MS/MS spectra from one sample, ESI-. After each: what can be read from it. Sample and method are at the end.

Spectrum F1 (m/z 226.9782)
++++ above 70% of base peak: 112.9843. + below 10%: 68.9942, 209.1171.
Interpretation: Reads as inorganic or metal-containing ion. A better scan would help confirm this. Eluted at 742 s. Energy setting: 21.5.

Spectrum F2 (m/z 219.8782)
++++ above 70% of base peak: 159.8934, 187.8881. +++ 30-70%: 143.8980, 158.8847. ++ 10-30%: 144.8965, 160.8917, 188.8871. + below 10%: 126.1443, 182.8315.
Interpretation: Reads as inorganic or metal-containing ion. Eluted at 742 s. Energy setting: 21.5.

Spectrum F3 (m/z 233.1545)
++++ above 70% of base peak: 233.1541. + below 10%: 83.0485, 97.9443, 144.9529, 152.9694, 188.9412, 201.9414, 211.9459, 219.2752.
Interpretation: Ion formula probably C15H21O2-. A better scan would help confirm this. Eluted at 744 s. Energy setting: 21.5.

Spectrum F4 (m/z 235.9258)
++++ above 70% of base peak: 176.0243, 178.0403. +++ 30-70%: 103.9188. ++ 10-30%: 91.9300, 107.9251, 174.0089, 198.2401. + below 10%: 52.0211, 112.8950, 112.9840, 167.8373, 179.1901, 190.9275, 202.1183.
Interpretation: Reads as inorganic or metal-containing ion. A better scan would help confirm this. The spectrum may be mixed. Eluted at 744 s. Energy setting: 21.5.

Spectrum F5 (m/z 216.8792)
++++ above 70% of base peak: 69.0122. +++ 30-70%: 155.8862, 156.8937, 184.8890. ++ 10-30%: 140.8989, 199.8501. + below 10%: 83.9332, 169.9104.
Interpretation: Reads as inorganic or metal-containing ion. Eluted at 744 s. Energy setting: 21.5.

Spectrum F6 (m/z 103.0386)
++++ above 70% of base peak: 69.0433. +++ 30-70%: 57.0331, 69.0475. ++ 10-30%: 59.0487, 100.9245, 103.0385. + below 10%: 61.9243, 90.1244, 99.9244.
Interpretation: Precursor loses CH2O2 to 57.0331. No formula scored well. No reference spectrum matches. The spectrum may be mixed. Eluted at 745 s. Energy setting: 21.5.

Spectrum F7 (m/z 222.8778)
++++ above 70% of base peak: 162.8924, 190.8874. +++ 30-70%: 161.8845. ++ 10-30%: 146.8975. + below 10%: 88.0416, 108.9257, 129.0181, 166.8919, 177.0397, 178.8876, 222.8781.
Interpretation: Reads as inorganic or metal-containing ion. Eluted at 747 s. Energy setting: 21.5.

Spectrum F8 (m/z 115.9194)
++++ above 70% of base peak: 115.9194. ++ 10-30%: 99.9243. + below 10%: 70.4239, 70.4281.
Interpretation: Reads as inorganic or metal-containing ion. A better scan would help confirm this. Eluted at 748 s. Energy setting: 21.5.

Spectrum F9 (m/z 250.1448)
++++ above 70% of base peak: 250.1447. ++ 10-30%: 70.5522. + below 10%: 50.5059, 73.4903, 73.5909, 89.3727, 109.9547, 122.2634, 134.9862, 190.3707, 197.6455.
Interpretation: Reads as inorganic or metal-containing ion. A better scan would help confirm this. Eluted at 749 s. Energy setting: 21.5.

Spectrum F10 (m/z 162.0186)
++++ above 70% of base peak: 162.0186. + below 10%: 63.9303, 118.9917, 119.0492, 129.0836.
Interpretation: Reads as inorganic or metal-containing ion. A better scan would help confirm this. Eluted at 749 s. Energy setting: 21.5.

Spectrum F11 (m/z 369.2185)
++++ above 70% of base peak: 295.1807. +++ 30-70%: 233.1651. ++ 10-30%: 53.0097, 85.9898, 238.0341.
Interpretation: Ion formula probably C22H29N2O3-. Eluted at 750 s. Energy setting: 21.5.
Peaks: 233.1651 = C14H21N2O- (loss of C8H8O2); 295.1807 = C19H23N2O- (loss of C3H6O2)

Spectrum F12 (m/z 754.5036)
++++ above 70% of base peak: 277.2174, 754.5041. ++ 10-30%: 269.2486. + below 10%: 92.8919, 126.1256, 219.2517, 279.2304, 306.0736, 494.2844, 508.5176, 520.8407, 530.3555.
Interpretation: Likely formula C41H74NO9P ([M-H]-, ion C41H73NO9P-). Eluted at 752 s. Energy setting: 21.5.
Peaks: 269.2486 = C17H33O2-; 277.2174 = C18H29O2-; 754.5041 = precursor

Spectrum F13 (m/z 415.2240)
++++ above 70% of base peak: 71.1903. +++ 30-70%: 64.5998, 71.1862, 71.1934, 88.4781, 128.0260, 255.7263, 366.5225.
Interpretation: Ion formula probably C23H31N2O5-. Another ion of the same compound would help confirm this. Some main peaks are unassigned, so the spectrum may be mixed. Eluted at 753 s. Energy setting: 21.5.

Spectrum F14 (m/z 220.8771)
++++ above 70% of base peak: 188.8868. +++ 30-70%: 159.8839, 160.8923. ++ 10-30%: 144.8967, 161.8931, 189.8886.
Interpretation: Reads as inorganic or metal-containing ion. Eluted at 753 s. Energy setting: 21.5.

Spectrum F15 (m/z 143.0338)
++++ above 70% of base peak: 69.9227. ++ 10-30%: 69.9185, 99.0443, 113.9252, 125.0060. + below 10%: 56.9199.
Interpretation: Reads as inorganic or metal-containing ion. A better scan would help confirm this. The spectrum may be mixed. Eluted at 755 s. Energy setting: 21.5.

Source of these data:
Species: Solanum lycopersicum
Instrument: Thermo Q Exactive Plus Orbitrap
Study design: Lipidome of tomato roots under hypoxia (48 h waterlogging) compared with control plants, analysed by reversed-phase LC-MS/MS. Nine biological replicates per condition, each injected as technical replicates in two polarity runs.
Material: roots
Method: C30 reversed phase, negative mode
Extract: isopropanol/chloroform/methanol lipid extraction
Strain: Moneymaker
Treatment: control (no waterlogging)
Data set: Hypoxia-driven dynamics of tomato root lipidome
